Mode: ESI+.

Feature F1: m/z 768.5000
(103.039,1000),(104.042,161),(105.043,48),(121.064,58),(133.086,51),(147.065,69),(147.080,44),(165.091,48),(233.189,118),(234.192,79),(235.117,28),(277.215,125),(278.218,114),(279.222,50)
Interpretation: Tentative composition C36H75NNaO14+. Another ion of the same compound would help confirm this. It comes off at 15.3 min.

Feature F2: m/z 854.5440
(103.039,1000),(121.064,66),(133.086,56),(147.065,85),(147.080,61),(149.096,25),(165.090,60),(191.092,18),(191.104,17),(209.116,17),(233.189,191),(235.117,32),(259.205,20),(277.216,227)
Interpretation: Tentatively CCCCCCCCc1ccc(OCCOCCOCCOCCOCCOCCOCCOCCOCCOCCOCCOCCOCCOCC(=O)O)cc1 or a related isomer (C42H76O16, [M+NH4]+). It comes off at 14.7 min.
Candidates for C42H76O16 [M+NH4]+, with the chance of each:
- CCCCCCCCc1ccc(OCCOCCOCCOCCOCCOCCOCCOCCOCCOCCOCCOCCOCCOCC(=O)O)cc1, p=0.30
- CC(C)(C)CC(C)(C)c1ccc(OCCOCCOCCOCCOCCOCCOCCOCCOCCOCCOCCOCCOCCOCC(=O)O)cc1 (in silico), p=0.12
- not listed, p=0.58

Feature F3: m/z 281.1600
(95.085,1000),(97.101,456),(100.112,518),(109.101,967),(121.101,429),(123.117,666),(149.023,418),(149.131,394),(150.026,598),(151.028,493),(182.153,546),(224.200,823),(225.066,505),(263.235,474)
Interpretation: Small ions: 100.112 C6H14N+, 97.101 C7H13+. No formula scored well. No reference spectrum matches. It comes off at 14.7 min.

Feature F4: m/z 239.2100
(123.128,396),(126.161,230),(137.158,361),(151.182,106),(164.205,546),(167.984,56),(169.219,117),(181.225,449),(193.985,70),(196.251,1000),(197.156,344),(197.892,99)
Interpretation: The ion is C14H27N2O+. This scan alone may not settle the call. Much of the strong signal is not assigned to this ion. It comes off at 16.3 min.

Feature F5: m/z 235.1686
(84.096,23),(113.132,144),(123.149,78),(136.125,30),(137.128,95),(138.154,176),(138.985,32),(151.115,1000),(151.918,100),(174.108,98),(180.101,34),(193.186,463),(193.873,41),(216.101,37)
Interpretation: Tentative composition C15H23O2+. This scan alone may not settle the call. Much of the strong signal is not assigned to this ion. It comes off at 15.7 min.

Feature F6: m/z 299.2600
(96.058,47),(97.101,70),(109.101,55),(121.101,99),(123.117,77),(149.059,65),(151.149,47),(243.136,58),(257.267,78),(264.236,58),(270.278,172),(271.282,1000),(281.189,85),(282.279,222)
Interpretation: Small ions: 97.101 C7H13+. No formula scored well. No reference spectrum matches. It comes off at 16.3 min.

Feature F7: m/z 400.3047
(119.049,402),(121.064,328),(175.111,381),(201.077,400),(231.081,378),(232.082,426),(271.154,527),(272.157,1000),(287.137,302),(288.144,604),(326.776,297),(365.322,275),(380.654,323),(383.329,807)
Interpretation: Tentative composition C22H42NO5+. This scan alone may not settle the call. Much of the strong signal is not assigned to this ion. It comes off at 15.4 min.

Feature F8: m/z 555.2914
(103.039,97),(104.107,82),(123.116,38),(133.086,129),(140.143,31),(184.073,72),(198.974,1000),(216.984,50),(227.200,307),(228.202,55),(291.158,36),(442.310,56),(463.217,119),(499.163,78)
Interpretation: Small ions: 104.107 C5H14NO+, 103.039 C4H7O3+. No formula scored well. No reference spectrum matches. It comes off at 16.3 min.

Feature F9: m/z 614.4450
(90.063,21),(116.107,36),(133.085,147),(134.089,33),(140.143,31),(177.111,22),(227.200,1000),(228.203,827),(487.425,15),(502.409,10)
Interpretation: Tentatively CCCCCCCCCCCC(=O)OCCOCCOCCOCCOCCOCCOCCOCCOCCO or a related isomer (C30H60O11, [M+NH4]+). It comes off at 16.1 min.
Candidates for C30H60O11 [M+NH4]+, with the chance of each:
- CCCCCCCCCCCC(=O)OCCOCCOCCOCCOCCOCCOCCOCCOCCO, p=0.61
- not listed, p=0.39

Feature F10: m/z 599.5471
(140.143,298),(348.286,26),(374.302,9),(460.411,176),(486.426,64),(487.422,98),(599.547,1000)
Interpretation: Likely formula C35H66N8 ([M+H]+, ion C35H67N8+). Likely class: Organonitrogen compounds. It comes off at 14.4 min.
Candidates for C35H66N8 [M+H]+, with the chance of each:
- CC(C)(C)CC(C)(C)Nc1nc2nc(n1)N(C1CC(C)(C)NC(C)(C)C1)CCCCCCN2C1CC(C)(C)NC(C)(C)C1, p=0.25
- Cc1nc(NC2CCCCC2)nc(N(CCCCCCN(C)C2CC(C)(C)NC(C)(C)C2)C2CC(C)(C)NC(C)(C)C2)n1, p=0.06
- not listed, p=0.69

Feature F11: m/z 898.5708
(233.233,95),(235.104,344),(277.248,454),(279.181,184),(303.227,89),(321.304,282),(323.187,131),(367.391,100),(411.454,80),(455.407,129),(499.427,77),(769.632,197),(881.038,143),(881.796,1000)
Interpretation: The ion is C44H84NO17+. This scan alone may not settle the call. Much of the strong signal is not assigned to this ion. It comes off at 14.5 min.

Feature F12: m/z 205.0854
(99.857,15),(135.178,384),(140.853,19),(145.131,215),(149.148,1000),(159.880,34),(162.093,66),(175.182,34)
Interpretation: The ion is C12H13O3+. This scan alone may not settle the call. Much of the strong signal is not assigned to this ion. It comes off at 15.6 min.

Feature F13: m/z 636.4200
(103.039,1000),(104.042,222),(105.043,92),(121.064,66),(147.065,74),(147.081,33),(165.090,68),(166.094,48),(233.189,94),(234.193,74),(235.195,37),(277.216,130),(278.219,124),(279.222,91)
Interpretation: Likely formula C32H56O11 ([M+NH4]+, ion C32H60NO11+). The selected precursor is its M+2 isotope peak. It comes off at 16.1 min.

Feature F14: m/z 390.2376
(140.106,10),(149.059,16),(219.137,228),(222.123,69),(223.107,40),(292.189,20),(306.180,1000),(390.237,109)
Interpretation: Main product ions: 306.180 C16H24N3O3+, 223.107 C11H15N2O3+, 222.123 C11H16N3O2+, 219.137 C14H19O2+. Likely formula C21H31N3O4 ([M+H]+, ion C21H32N3O4+). It comes off at 15.5 min.

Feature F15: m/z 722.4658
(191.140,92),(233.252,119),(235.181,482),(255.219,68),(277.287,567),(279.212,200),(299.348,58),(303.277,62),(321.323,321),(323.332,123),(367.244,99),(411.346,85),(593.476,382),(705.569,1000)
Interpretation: The ion is C36H68NO13+. This scan alone may not settle the call. Much of the strong signal is not assigned to this ion. It comes off at 15.4 min.

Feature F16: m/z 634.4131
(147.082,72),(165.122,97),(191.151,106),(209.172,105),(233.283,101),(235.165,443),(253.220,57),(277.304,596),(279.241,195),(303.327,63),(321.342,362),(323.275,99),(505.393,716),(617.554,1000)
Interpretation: The ion is C32H60NO11+. This scan alone may not settle the call. Much of the strong signal is not assigned to this ion. It comes off at 16.0 min.

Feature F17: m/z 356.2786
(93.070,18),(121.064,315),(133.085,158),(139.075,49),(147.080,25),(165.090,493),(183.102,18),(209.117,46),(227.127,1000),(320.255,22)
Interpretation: Fragments: 227.127 C12H19O4+, 165.090 C10H13O2+, 139.075 C8H11O2+, 121.064 C8H9O+. [M+NH4]+ of C20H34O4; best candidate, uncertain: CC(C)(C)CC(C)(C)c1ccc(OCCOCCOCCO)cc1. Likely class: Benzene and substituted derivatives. It comes off at 15.7 min.
Candidates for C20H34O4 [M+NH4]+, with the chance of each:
- CC(C)(C)CC(C)(C)c1ccc(OCCOCCOCCO)cc1, p=0.65
- CCCCCC(C)(C)c1ccc(OCCOCCOCCO)cc1, p=0.06
- not listed, p=0.29

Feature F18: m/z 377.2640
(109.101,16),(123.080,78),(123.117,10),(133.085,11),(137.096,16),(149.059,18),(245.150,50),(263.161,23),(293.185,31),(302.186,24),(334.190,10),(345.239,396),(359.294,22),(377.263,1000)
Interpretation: Losses from the precursor: CH4O to 345.239. Ranked ion formulas (unconfirmed): C18H37N2O6+ 0.11. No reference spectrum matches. It comes off at 15.9 min.

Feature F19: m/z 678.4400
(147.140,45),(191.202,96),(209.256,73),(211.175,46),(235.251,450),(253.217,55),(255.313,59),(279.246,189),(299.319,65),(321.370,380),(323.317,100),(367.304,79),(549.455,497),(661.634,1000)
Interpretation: The ion is C34H64NO12+. This scan alone may not settle the call. Much of the strong signal is not assigned to this ion. It comes off at 15.7 min.

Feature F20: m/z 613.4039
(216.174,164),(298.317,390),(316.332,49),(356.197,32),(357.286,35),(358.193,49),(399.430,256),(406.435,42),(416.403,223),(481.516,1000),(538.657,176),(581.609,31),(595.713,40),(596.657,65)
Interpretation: Tentative composition C32H57N2O9+. This scan alone may not settle the call. Much of the strong signal is not assigned to this ion. It comes off at 15.6 min.

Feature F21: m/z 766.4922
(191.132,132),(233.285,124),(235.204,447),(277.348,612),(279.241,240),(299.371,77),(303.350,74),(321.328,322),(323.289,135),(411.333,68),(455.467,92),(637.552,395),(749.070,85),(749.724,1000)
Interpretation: The ion is C38H72NO14+. This scan alone may not settle the call. Much of the strong signal is not assigned to this ion. It comes off at 15.2 min.

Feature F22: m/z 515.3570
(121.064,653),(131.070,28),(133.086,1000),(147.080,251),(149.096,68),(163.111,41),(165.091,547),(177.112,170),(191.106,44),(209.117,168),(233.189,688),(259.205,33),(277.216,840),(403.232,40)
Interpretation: [M+H]+ of C28H50O8; best candidate, uncertain: CC(C)(C)CC(C)(C)c1ccc(OCCOCCOCCOCCOCCOCCOCCO)cc1. Likely class: Benzene and substituted derivatives. It comes off at 14.6 min.
Candidates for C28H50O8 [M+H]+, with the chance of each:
- CC(C)(C)CC(C)(C)c1ccc(OCCOCCOCCOCCOCCOCCOCCO)cc1, p=0.67
- CCCCCCCCc1ccc(OCCOCCOCCOCCOCCOCCOCCO)cc1, p=0.03
- not listed, p=0.30

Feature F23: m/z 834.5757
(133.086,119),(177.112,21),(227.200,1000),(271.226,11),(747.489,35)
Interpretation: Tentatively CCCCCCCCCCCC(=O)OCCOCCOCCOCCOCCOCCOCCOCCOCCOCCOCCOCCOCCOCCO or a related isomer (C40H80O16, [M+NH4]+). It comes off at 14.8 min.
Candidates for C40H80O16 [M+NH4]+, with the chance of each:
- CCCCCCCCCCCC(=O)OCCOCCOCCOCCOCCOCCOCCOCCOCCOCCOCCOCCOCCOCCO, p=0.51
- not listed, p=0.49

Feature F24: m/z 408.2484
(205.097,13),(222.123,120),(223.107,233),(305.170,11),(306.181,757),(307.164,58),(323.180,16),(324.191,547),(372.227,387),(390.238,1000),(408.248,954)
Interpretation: Losses from the precursor: H2O to 390.238, 2 H2O to 372.227. Tentative composition C21H34N3O5+. It comes off at 14.4 min.

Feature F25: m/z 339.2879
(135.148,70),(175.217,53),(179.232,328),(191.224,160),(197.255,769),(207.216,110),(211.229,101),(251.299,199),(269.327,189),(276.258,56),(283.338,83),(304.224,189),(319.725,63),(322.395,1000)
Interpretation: The ion is C21H39O3+. This scan alone may not settle the call. Much of the strong signal is not assigned to this ion. It comes off at 16.0 min.

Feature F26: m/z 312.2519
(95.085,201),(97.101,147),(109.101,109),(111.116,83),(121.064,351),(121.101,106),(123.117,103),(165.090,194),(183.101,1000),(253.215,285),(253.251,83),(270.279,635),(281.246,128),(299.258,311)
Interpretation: Tentative composition C18H34NO3+. This scan alone may not settle the call. It comes off at 16.0 min.

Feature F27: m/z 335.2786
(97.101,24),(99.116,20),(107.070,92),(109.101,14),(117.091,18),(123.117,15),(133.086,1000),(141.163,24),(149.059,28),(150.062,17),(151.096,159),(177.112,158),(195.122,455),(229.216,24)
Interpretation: Fragments: 195.122 C8H19O5+, 151.096 C6H15O4+. Tentatively 2-[2-[2-(2-decoxyethoxy)ethoxy]ethoxy]ethanol, CCCCCCCCCCOCCOCCOCCOCCO or a related isomer (C18H38O5, [M+H]+). Likely class: Organooxygen compounds. It comes off at 15.3 min.
Candidates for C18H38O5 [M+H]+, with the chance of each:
- 2-[2-[2-(2-decoxyethoxy)ethoxy]ethoxy]ethanol, CCCCCCCCCCOCCOCCOCCOCCO, p=0.63
- 2-[2-[2-[2-(8-methylnonoxy)ethoxy]ethoxy]ethoxy]ethanol, CC(C)CCCCCCCOCCOCCOCCOCCO, p=0.05
- not listed, p=0.32

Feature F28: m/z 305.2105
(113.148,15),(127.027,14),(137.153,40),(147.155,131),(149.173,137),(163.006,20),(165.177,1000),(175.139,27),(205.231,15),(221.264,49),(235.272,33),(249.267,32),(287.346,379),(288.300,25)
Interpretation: The ion is C19H29O3+. This scan alone may not settle the call. Much of the strong signal is not assigned to this ion. It comes off at 15.9 min.

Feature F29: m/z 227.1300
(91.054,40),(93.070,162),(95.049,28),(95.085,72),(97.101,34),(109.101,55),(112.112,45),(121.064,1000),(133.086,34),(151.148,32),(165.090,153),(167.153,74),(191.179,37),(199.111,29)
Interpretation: Small ions: 167.153 C10H19N2+, 95.085 C7H11+, 93.070 C7H9+. No formula scored well. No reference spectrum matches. It comes off at 15.8 min.

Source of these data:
Organism: Homo sapiens
Mass spectrometer: LTQ Orbitrap Velos
Treatment: icMERS-CoV infection
Material: primary human airway epithelial cells
Method: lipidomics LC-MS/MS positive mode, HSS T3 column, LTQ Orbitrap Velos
Time: 36 h
Project: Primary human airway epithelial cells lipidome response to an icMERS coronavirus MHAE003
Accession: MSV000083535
